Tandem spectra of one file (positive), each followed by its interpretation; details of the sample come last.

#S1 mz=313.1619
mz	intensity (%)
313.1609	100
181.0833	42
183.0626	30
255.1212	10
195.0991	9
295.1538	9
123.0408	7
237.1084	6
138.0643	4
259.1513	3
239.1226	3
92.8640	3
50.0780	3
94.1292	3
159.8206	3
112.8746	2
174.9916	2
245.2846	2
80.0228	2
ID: C14H26NaO6+; most likely C14H26O6 as [M+Na]+. No structure assigned. Eluted at 267 s.
Fragment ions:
- 123.0408 = C5H8NaO2+
- 181.0833 = C8H14NaO3+
- 183.0626 = C7H12NaO4+
- 195.0991 = C9H16NaO3+
- 237.1084 = C11H18NaO4+ loss of C3H8O2
- 259.1513 = C11H24NaO5+ loss of C3H2O
- 313.1609 = C14H26NaO6+ precursor

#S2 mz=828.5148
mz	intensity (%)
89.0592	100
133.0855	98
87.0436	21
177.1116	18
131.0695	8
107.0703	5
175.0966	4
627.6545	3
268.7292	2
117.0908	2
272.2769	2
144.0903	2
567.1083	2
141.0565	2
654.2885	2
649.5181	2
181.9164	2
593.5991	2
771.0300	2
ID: Tentatively OCCOCCOCCOCCOCCOCCOCCOCCOCCOCCOCCOCCOCCOCCOCCOCCOCCOCCO (C36H74O19, [M+NH4]+). Class: Organooxygen compounds. Eluted at 284 s.
Chance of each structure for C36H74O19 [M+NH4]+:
- OCCOCCOCCOCCOCCOCCOCCOCCOCCOCCOCCOCCOCCOCCOCCOCCOCCOCCO: 69%
- other: 31%
Fragment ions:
- 87.0436 = C4H7O2+
- 89.0592 = C4H9O2+
- 107.0703 = C4H11O3+
- 131.0695 = C6H11O3+
- 133.0855 = C6H13O3+
- 177.1116 = C8H17O4+

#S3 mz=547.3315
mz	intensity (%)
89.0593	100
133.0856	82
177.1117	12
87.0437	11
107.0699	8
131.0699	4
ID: [M+H]+ of C24H50O13, probably dodecaethylene glycol, OCCOCCOCCOCCOCCOCCOCCOCCOCCOCCOCCOCCO. Class: Organooxygen compounds. Eluted at 240 s.
Chance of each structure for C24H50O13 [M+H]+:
- dodecaethylene glycol, OCCOCCOCCOCCOCCOCCOCCOCCOCCOCCOCCOCCO: 84%
- other: 16%
Fragment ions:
- 87.0437 = C4H7O2+
- 89.0593 = C4H9O2+ (piece *CCOCCO)
- 107.0699 = C4H11O3+ (piece *OCCOCCO)
- 131.0699 = C6H11O3+
- 133.0856 = C6H13O3+ (piece *CCOCCOCCO)
- 177.1117 = C8H17O4+ (piece *CCOCCOCCOCCO)

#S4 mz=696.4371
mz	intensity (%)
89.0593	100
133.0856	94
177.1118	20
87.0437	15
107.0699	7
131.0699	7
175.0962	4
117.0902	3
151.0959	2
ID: [M+NH4]+ of C30H62O16, probably HO-PEG15-OH, OCCOCCOCCOCCOCCOCCOCCOCCOCCOCCOCCOCCOCCOCCOCCO. Class: Organooxygen compounds. Eluted at 262 s.
Chance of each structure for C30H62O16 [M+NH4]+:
- HO-PEG15-OH, OCCOCCOCCOCCOCCOCCOCCOCCOCCOCCOCCOCCOCCOCCOCCO: 89%
- other: 11%
Fragment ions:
- 87.0437 = C4H7O2+
- 89.0593 = C4H9O2+ (piece *CCOCCO)
- 107.0699 = C4H11O3+ (piece *OCCOCCO)
- 131.0699 = C6H11O3+
- 133.0856 = C6H13O3+ (piece *CCOCCOCCO)
- 177.1118 = C8H17O4+ (piece *CCOCCOCCOCCO)

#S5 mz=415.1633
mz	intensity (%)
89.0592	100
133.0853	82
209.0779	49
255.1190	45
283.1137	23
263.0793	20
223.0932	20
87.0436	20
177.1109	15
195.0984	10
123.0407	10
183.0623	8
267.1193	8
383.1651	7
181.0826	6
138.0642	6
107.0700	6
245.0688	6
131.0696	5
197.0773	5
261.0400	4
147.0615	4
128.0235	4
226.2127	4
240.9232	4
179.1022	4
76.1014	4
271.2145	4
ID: Small ions: 133.0853 C6H13O3+, 131.0696 C6H11O3+, 107.0700 C4H11O3+, 89.0592 C4H9O2+, 87.0436 C4H7O2+. Commonly read as 133.0853 (polyethylene glycol unit), 89.0592 (polyethylene glycol unit), though other structures fit. Eluted at 276 s.

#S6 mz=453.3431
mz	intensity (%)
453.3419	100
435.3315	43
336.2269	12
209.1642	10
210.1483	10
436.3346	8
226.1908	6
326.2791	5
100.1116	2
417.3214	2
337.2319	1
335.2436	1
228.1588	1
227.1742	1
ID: Tentatively O=C1CCCCC(=O)NCCCCCCNC(=O)CCCCC(=O)NCCCCCCN1 (C24H44N4O4, [M+H]+). Class: Lactams. Eluted at 247 s.
Chance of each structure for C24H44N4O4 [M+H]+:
- O=C1CCCCC(=O)NCCCCCCNC(=O)CCCCC(=O)NCCCCCCN1: 65%
- O=C1CCCCCNC(=O)CCCCCNC(=O)CCCCCNC(=O)CCCCCN1: 8%
- other: 27%
Fragment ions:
- 100.1116 = C6H14N+
- 209.1642 = C12H21N2O+
- 210.1483 = C12H20NO2+
- 226.1908 = C12H24N3O+
- 326.2791 = C18H36N3O2+
- 336.2269 = C18H30N3O3+
- 435.3315 = C24H43N4O3+ loss of H2O
- 453.3419 = C24H45N4O4+ precursor

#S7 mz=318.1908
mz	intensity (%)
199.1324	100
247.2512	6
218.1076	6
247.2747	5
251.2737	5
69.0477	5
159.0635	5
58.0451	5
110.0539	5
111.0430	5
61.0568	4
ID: Best ion formula, uncertain: C15H28NO6+. This scan alone may not settle the call. Eluted at 221 s.
Fragment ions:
- 111.0430 = C6H7O2+
- 199.1324 = C11H19O3+

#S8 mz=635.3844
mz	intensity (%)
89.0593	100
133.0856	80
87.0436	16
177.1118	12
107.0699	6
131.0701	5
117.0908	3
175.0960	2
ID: [M+H]+ of C28H58O15, probably HO-PEG14-OH, OCCOCCOCCOCCOCCOCCOCCOCCOCCOCCOCCOCCOCCOCCO. Eluted at 256 s.
Chance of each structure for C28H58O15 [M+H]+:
- HO-PEG14-OH, OCCOCCOCCOCCOCCOCCOCCOCCOCCOCCOCCOCCOCCOCCO: 83%
- other: 17%
Fragment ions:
- 87.0436 = C4H7O2+
- 89.0593 = C4H9O2+ (piece *CCOCCO)
- 107.0699 = C4H11O3+ (piece *OCCOCCO)
- 131.0701 = C6H11O3+
- 133.0856 = C6H13O3+ (piece *CCOCCOCCO)
- 177.1118 = C8H17O4+ (piece *CCOCCOCCOCCO)

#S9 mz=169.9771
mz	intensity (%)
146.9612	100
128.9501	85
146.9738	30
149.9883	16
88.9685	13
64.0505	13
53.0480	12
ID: Likely inorganic or metal-containing ion. Eluted at 282 s.

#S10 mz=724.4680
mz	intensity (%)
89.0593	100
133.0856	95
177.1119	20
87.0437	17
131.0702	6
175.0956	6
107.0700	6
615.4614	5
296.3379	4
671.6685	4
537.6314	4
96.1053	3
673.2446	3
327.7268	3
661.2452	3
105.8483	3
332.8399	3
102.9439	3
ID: Best ion formula, uncertain: C32H70NO16+. Eluted at 265 s.
Chance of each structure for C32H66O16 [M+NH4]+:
- OCCOCCOCCOCCOCCOCCOCCOCCCCOCCOCCOCCOCCOCCOCCOCCO (in silico): 11%
- CCOCCOCCOCCOCCOCCOCCOCCOCCOCCOCCOCCOCCOCCOCCOCCO: 4%
- other: 85%
Fragment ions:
- 87.0437 = C4H7O2+
- 89.0593 = C4H9O2+
- 107.0700 = C4H11O3+
- 131.0702 = C6H11O3+
- 133.0856 = C6H13O3+
- 175.0956 = C8H15O4+
- 177.1119 = C8H17O4+

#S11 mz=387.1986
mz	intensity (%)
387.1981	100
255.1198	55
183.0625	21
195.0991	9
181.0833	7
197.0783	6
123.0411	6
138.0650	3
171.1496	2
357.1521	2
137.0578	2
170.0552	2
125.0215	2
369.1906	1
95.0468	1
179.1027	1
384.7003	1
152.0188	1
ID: C17H32NaO8+; most likely C17H32O8 as [M+Na]+. No structure assigned. Eluted at 298 s.
Fragment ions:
- 123.0411 = C5H8NaO2+
- 181.0833 = C8H14NaO3+
- 183.0625 = C7H12NaO4+
- 195.0991 = C9H16NaO3+
- 197.0783 = C8H14NaO4+
- 255.1198 = C11H20NaO5+
- 387.1981 = C17H32NaO8+ precursor

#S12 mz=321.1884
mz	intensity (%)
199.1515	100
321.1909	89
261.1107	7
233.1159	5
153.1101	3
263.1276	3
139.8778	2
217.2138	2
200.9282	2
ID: Ranked ion formulas (unconfirmed): C19H29O2S+ (26% of fragment height). Eluted at 293 s.

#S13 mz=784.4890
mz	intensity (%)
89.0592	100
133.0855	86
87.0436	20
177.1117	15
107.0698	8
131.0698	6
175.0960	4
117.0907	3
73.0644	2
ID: [M+NH4]+ of C34H70O18, probably HO-PEG17-OH, OCCOCCOCCOCCOCCOCCOCCOCCOCCOCCOCCOCCOCCOCCOCCOCCOCCO. Eluted at 278 s.
Chance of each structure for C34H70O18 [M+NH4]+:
- HO-PEG17-OH, OCCOCCOCCOCCOCCOCCOCCOCCOCCOCCOCCOCCOCCOCCOCCOCCOCCO: 87%
- other: 13%
Fragment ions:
- 87.0436 = C4H7O2+
- 89.0592 = C4H9O2+ (piece *CCOCCO)
- 107.0698 = C4H11O3+ (piece *OCCOCCO)
- 131.0698 = C6H11O3+
- 133.0855 = C6H13O3+ (piece *CCOCCOCCO)
- 177.1117 = C8H17O4+ (piece *CCOCCOCCOCCO)

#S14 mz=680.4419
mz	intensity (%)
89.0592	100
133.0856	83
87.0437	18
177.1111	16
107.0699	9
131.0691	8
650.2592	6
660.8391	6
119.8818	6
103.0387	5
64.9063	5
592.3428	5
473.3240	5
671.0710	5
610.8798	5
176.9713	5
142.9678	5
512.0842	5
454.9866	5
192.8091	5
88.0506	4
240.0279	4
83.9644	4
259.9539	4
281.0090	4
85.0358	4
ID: [M+NH4]+ of C30H62O15; a weak lead is OCCOCCOCCOCCOCCOCCOCCCCOCCOCCOCCOCCOCCOCCOCCO or something close to it. Class: Organooxygen compounds. Eluted at 258 s.
Chance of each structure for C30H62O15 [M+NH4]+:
- CCOCCOCCOCCOCCOCCOCCOCCOCCOCCOCCOCCOCCOCCOCCO: 30%
- OCCOCCOCCOCCOCCOCCOCCCCOCCOCCOCCOCCOCCOCCOCCO: 17%
- other: 53%
Fragment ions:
- 87.0437 = C4H7O2+
- 89.0592 = C4H9O2+
- 103.0387 = C4H7O3+
- 107.0699 = C4H11O3+
- 131.0691 = C6H11O3+
- 133.0856 = C6H13O3+
- 177.1111 = C8H17O4+

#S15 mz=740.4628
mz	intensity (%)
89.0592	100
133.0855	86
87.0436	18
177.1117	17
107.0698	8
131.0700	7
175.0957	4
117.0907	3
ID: [M+NH4]+ of C32H66O17, probably HO-PEG16-OH, OCCOCCOCCOCCOCCOCCOCCOCCOCCOCCOCCOCCOCCOCCOCCOCCO. Class: Organooxygen compounds. Eluted at 270 s.
Chance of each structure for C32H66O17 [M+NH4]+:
- HO-PEG16-OH, OCCOCCOCCOCCOCCOCCOCCOCCOCCOCCOCCOCCOCCOCCOCCOCCO: 84%
- other: 16%
Fragment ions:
- 87.0436 = C4H7O2+
- 89.0592 = C4H9O2+ (piece *CCOCCO)
- 107.0698 = C4H11O3+ (piece *OCCOCCO)
- 131.0700 = C6H11O3+
- 133.0855 = C6H13O3+ (piece *CCOCCOCCO)
- 177.1117 = C8H17O4+ (piece *CCOCCOCCOCCO)

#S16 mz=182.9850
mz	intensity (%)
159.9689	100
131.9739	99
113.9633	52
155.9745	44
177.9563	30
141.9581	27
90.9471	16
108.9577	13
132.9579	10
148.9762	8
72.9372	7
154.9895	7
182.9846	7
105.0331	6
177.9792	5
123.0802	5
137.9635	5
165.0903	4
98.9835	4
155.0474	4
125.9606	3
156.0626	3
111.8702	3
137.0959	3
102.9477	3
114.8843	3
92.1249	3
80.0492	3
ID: Likely inorganic or metal-containing ion. Eluted at 267 s.

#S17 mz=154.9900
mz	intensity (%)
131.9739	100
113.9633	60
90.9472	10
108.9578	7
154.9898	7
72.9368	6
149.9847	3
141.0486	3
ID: Likely inorganic or metal-containing ion. Eluted at 276 s.

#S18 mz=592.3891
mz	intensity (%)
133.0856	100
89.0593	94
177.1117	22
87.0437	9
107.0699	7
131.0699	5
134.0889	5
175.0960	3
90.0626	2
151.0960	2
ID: C26H58NO13+; most likely C26H54O13 as [M+NH4]+. No structure assigned. Class: Organooxygen compounds. Eluted at 239 s.
Chance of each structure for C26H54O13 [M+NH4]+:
- CCOCCOCCOCCOCCOCCOCCOCCOCCOCCOCCOCCOCCO: 43%
- OCCOCCOCCOCCOCCOCCCCOCCOCCOCCOCCOCCOCCO: 5%
- other: 52%
Fragment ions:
- 87.0437 = C4H7O2+
- 89.0593 = C4H9O2+
- 107.0699 = C4H11O3+
- 131.0699 = C6H11O3+
- 133.0856 = C6H13O3+
- 177.1117 = C8H17O4+

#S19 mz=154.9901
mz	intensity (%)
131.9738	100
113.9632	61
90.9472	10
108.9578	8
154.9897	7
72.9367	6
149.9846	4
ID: Likely inorganic or metal-containing ion. Eluted at 253 s.

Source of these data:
Mass spectrometer: LTQ Orbitrap Elite
Method: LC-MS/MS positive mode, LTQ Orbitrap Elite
Run type: blank
Data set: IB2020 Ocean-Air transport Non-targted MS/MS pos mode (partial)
